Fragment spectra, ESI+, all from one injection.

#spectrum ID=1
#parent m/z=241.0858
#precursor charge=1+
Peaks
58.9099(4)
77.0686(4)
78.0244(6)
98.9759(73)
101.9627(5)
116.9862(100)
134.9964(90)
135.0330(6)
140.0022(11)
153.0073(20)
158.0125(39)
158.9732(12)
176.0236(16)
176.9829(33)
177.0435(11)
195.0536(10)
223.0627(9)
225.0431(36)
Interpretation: Likely calcium adduct ion: CaC9H17N2O3+. The spectrum may be mixed. Eluted at 1.5 min.

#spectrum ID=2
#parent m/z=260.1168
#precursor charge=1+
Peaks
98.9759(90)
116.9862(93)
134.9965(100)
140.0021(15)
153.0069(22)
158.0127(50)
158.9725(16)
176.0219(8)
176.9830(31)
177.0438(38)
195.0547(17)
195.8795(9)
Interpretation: Likely calcium adduct ion: CaC10H22NO4+. Eluted at 1.5 min.

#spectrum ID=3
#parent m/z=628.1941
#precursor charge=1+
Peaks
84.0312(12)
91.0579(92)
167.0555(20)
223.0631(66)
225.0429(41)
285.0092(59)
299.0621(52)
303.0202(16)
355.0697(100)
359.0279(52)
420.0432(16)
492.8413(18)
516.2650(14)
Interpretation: Reads as siloxane background ion. Eluted at 1.5 min.

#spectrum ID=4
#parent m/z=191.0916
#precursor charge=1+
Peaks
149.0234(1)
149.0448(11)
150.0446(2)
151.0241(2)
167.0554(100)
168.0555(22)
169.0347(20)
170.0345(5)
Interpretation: Reads as siloxane background ion. Eluted at 1.5 min.

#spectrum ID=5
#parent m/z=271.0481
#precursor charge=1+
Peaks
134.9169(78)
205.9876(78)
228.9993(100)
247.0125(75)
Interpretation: Tentative composition C11H12ClN2O4+. This ion alone may not settle the call. Eluted at 1.5 min.

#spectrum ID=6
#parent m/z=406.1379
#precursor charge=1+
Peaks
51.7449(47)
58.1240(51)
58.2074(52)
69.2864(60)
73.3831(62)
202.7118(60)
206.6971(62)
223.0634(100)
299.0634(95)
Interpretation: Reads as siloxane background ion. Eluted at 1.5 min.

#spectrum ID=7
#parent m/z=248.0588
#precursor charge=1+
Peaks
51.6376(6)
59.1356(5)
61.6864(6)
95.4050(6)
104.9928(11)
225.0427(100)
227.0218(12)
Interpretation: Reads as siloxane background ion. Eluted at 1.4 min.

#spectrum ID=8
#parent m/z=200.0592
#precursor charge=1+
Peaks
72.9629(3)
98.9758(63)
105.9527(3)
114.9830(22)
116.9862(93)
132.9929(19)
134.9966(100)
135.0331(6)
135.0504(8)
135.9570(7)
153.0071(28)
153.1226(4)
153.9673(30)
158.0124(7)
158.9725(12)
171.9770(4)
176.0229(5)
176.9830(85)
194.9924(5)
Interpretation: Likely calcium adduct ion: CaC8H13N2Na+. Eluted at 1.5 min.

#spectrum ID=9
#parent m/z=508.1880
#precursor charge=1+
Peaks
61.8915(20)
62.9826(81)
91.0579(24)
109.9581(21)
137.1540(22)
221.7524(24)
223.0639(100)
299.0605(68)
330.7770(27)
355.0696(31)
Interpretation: Reads as siloxane background ion. Eluted at 1.5 min.

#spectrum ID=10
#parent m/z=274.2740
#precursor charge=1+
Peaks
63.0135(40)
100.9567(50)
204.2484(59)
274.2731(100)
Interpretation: Tentative composition C16H36NO2+. Much of the strong signal is not assigned to this ion. Eluted at 1.4 min.

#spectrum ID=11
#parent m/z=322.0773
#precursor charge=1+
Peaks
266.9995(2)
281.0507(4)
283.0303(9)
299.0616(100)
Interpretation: Reads as siloxane background ion. Eluted at 1.5 min.

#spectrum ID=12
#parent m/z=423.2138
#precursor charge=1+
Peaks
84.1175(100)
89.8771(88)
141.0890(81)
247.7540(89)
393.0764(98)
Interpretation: Tentative composition C24H32NaO5+. This ion alone may not settle the call. Much of the strong signal is not assigned to this ion. Eluted at 1.4 min.

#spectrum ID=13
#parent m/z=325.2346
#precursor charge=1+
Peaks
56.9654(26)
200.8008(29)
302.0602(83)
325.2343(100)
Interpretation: Tentative composition C17H34NaO4+. This ion alone may not settle the call. Much of the strong signal is not assigned to this ion. Eluted at 1.5 min.

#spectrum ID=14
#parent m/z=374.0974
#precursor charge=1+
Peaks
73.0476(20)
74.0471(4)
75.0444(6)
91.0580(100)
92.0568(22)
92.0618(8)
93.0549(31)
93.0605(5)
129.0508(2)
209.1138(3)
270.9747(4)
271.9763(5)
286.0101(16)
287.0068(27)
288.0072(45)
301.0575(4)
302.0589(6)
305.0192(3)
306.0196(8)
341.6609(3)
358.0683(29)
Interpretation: Formula candidates: C15H18F2N3O4S+, score 0.75. If right, neutral C15H17F2N3O4S, [M+H]+. If C15H18F2N3O4S+: fragments: 358.0683 C14H14F2N3O4S+, 302.0589 C15H10F2N3S+, 286.0101 C10H6F2N3O3S+, 93.0549 C3H9O3+, 91.0580 C4H11S+, 75.0444 C3H7O2+. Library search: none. Eluted at 1.5 min.

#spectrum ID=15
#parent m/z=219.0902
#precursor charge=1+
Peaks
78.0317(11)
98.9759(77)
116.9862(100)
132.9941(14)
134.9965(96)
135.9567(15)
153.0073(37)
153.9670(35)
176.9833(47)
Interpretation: Likely calcium adduct ion: CaC8H19O4+. Eluted at 1.5 min.

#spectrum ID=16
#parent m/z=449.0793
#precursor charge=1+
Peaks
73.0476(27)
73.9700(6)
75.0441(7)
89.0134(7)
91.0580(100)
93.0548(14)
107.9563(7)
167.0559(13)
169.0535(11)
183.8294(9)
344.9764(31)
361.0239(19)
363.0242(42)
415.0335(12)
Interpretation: No confident formula. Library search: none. Eluted at 1.5 min.

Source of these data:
Sample origin: Homo sapiens
Acquired on: Thermo Scientific Q Exactive Orbitrap
Sample: method: lipidomics positive mode; material: cerebrospinal fluid; clinical group: secondary progressive multiple sclerosis; time: run-in end (before transplantation); treatment: intracerebroventricular transplantation of allogeneic neural stem cells; time group: REND
Data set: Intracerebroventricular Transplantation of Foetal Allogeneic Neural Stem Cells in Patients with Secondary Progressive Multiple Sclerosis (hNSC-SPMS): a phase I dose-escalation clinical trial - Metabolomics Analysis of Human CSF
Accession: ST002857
